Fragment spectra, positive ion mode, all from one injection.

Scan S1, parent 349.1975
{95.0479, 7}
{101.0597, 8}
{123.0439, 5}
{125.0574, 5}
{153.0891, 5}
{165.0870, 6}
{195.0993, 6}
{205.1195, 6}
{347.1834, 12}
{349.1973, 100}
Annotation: Ion formula probably C20H29O5+. The call may need more than this one scan. RT 217 s.

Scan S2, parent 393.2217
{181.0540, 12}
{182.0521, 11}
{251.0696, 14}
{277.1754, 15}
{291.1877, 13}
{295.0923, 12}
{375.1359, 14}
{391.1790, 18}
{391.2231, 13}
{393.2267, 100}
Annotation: Ion formula probably C20H34NaO6+. This scan alone may not settle the call. Some main peaks are unassigned, so the spectrum may be mixed. RT 225 s.

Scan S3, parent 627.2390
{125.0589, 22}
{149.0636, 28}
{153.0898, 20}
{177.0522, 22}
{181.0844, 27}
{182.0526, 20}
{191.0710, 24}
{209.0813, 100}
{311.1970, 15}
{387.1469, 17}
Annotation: Ion formula probably C31H40NaO12+. This scan alone may not settle the call. RT 228 s.
Peaks: m/z 125.0589 C7H9O2+; m/z 153.0898 C9H13O2+; m/z 177.0522 C8H10NaO3+; m/z 191.0710 C11H11O3+; m/z 209.0813 C11H13O4+; m/z 311.1970 C19H28NaO2+; m/z 387.1469 C14H27O12+

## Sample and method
Species: Homo sapiens
Mass spectrometer: maXis
Study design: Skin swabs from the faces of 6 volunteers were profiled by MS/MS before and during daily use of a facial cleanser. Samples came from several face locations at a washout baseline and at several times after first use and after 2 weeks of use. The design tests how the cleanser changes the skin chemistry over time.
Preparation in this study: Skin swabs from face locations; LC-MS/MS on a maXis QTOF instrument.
Material: facial skin swab
Time: day 1, 8 hours after first use
Treatment: Colgate facial cleanser
Project: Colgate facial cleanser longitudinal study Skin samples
